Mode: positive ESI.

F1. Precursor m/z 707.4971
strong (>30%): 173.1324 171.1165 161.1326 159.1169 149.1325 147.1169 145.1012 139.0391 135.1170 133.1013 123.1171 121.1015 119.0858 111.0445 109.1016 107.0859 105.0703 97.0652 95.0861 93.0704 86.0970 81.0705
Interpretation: Fragments with one fitting formula: 173.1324 C13H17+, 171.1165 C13H15+, 161.1326 C12H17+, 159.1169 C12H15+, 149.1325 C11H17+, 147.1169 C11H15+, 145.1012 C11H13+, 139.0391 C7H7O3+, 135.1170 C10H15+, 133.1013 C10H13+, 123.1171 C9H15+, 121.1015 C9H13+, 119.0858 C9H11+, 111.0445 C6H7O2+, 109.1016 C8H13+, 107.0859 C8H11+, 105.0703 C8H9+, 97.0652 C6H9O+, 95.0861 C7H11+. No formula scored well. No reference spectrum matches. Observed at 452 s.

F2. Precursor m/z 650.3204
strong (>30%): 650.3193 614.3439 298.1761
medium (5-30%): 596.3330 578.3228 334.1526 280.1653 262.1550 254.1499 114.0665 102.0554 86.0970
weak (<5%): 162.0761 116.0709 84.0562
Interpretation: Precursor loses HCl to 614.3439. Fragments with one fitting formula: 114.0665 C4H8N3O+, 102.0554 C4H8NO2+. No formula scored well. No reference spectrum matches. Observed at 451 s.

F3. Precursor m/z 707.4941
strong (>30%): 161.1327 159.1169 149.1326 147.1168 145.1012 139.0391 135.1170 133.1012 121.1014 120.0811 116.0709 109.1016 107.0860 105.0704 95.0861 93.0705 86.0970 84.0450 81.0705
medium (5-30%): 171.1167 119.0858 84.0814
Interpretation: Fragments with one fitting formula: 171.1167 C13H15+, 161.1327 C12H17+, 159.1169 C12H15+, 149.1326 C11H17+, 147.1168 C11H15+, 145.1012 C11H13+, 139.0391 C7H7O3+, 135.1170 C10H15+, 133.1012 C10H13+, 121.1014 C9H13+, 119.0858 C9H11+, 116.0709 C5H10NO2+, 109.1016 C8H13+, 107.0860 C8H11+, 105.0704 C8H9+, 95.0861 C7H11+. No formula scored well. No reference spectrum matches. Observed at 453 s.

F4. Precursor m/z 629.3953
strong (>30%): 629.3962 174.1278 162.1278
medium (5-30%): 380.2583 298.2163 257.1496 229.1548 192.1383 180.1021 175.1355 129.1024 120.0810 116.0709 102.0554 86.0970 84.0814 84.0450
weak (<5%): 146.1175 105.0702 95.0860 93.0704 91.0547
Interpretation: Fragments with one fitting formula: 174.1278 C12H16N+, 162.1278 C11H16N+, 146.1175 C7H16NO2+, 116.0709 C5H10NO2+, 105.0702 C8H9+, 102.0554 C4H8NO2+, 95.0860 C7H11+, 91.0547 C7H7+. No formula scored well. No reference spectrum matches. Observed at 451 s.

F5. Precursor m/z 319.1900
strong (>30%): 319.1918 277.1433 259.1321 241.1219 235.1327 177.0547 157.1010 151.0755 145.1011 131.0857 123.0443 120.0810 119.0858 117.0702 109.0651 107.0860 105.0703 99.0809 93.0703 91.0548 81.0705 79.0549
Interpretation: Precursor loses C3H6 to 277.1433. Fragments with one fitting formula: 157.1010 C12H13+, 151.0755 C9H11O2+, 145.1011 C11H13+, 131.0857 C10H11+, 123.0443 C7H7O2+, 119.0858 C9H11+, 117.0702 C9H9+, 109.0651 C7H9O+, 107.0860 C8H11+, 105.0703 C8H9+, 99.0809 C6H11O+, 93.0703 C7H9+, 91.0548 C7H7+. No formula scored well. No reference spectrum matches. Observed at 446 s.

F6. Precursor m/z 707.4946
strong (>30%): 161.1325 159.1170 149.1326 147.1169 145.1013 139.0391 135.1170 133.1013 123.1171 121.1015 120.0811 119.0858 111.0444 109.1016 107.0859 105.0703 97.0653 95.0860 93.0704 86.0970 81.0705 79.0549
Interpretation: Fragments with one fitting formula: 161.1325 C12H17+, 159.1170 C12H15+, 149.1326 C11H17+, 147.1169 C11H15+, 145.1013 C11H13+, 139.0391 C7H7O3+, 135.1170 C10H15+, 133.1013 C10H13+, 123.1171 C9H15+, 121.1015 C9H13+, 119.0858 C9H11+, 111.0444 C6H7O2+, 109.1016 C8H13+, 107.0859 C8H11+, 105.0703 C8H9+, 97.0653 C6H9O+, 95.0860 C7H11+. No formula scored well. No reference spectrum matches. Observed at 448 s.

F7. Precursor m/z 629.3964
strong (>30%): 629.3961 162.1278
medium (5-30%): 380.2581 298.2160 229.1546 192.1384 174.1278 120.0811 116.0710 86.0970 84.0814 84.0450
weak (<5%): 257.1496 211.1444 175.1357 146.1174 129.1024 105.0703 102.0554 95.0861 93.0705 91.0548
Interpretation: Fragments with one fitting formula: 174.1278 C12H16N+, 162.1278 C11H16N+, 146.1174 C7H16NO2+, 116.0710 C5H10NO2+, 105.0703 C8H9+, 102.0554 C4H8NO2+. No formula scored well. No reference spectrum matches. Observed at 449 s.

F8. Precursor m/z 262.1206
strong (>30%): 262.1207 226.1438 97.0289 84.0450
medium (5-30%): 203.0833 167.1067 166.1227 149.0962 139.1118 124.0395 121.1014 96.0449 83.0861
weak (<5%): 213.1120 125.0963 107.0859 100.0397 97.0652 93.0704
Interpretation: Precursor loses HCl to 226.1438. Fragments with one fitting formula: 167.1067 C10H15O2+, 166.1227 C10H16NO+, 149.0962 C10H13O+, 139.1118 C9H15O+, 124.0395 C6H6NO2+, 121.1014 C9H13+, 97.0289 C5H5O2+, 96.0449 C5H6NO+. No formula scored well. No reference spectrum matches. Observed at 443 s.

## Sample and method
Source given for the study: Lingulodinium
Mass spectrometer: Q Exactive
Method: positive mode
Material: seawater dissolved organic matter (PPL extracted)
Setting: coastal pier, red tide bloom
Data set: Environmental Metabolomics from Red Tide, Spring 2020 at Scripps Pier (San Diego, Southern California), TOM + SSA
Tags: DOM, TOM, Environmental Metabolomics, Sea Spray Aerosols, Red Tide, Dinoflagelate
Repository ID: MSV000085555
